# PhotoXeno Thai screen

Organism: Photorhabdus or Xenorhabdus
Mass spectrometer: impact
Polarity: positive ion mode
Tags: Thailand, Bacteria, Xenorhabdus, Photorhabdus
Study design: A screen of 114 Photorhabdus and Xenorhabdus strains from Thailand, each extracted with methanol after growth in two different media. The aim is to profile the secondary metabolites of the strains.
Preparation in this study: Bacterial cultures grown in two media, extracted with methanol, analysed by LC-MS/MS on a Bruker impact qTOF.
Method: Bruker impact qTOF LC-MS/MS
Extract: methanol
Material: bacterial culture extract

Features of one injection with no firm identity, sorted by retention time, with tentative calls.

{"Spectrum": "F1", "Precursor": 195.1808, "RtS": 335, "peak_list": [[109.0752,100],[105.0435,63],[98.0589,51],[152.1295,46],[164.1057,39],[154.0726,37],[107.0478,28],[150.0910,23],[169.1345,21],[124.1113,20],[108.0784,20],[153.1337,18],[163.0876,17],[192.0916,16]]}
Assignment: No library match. No formula scored well.

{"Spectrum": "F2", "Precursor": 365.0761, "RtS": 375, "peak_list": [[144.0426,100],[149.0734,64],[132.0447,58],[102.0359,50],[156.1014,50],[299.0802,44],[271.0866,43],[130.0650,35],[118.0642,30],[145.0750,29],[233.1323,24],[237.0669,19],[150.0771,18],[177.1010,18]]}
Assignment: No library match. Candidate ion formulas, none certain: C16H17N2O6S+, score 0.12.

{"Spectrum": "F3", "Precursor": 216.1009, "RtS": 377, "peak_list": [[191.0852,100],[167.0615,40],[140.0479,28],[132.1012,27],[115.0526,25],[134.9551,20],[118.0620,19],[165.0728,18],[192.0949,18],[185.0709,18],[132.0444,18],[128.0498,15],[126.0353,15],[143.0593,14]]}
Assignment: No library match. No formula scored well.

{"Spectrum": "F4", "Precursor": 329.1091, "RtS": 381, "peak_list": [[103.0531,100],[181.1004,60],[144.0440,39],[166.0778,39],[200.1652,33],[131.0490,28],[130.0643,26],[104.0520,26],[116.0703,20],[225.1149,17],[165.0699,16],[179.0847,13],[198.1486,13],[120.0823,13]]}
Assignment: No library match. No formula scored well. Low-mass fragments fit 116.0703 C5H10NO2+.

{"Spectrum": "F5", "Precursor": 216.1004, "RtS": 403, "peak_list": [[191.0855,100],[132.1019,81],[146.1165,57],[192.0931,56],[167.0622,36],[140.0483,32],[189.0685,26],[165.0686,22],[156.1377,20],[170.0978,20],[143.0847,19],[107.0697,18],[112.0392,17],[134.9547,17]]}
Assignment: Tentative composition C13H14NO2+. The call may need more than this one scan. Some main peaks are unassigned, so the spectrum may be mixed.

{"Spectrum": "F6", "Precursor": 339.1297, "RtS": 446, "peak_list": [[321.1232,100,"C19H17N2O3+ (H2O lost)"],[232.1325,71],[293.1290,32,"C18H17N2O2+ (CH2O2 lost)"],[206.0824,29],[181.1002,26,"C14H13+ (C5H6N2O4 lost)"],[103.0533,23,"C8H7+"],[235.0868,21,"C15H11N2O+ (C4H8O3 lost)"],[322.1251,21],[247.1216,21,"C17H15N2+ (C2H4O4 lost)"],[278.0692,21],[106.0641,21,"C7H8N+"],[134.9560,17],[131.0484,17,"C9H7O+"],[234.0781,16]]}
Assignment: Tentative composition C19H19N2O4+.

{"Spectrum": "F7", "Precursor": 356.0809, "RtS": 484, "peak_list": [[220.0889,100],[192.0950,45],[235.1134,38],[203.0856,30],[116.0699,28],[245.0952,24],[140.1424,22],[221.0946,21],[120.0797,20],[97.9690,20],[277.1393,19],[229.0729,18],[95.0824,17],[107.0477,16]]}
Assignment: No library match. Candidate ion formulas, none certain: C15H19ClN3O3S+, score 0.12. Low-mass fragments fit 140.1424 C9H18N+, 116.0699 C5H10NO2+.

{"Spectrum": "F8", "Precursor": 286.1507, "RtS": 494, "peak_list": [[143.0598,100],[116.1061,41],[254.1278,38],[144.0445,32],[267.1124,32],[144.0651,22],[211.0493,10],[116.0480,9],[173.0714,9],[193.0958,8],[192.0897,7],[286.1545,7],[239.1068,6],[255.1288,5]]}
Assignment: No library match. Candidate ion formulas, none certain: C16H20N3O2+, score 0.32.
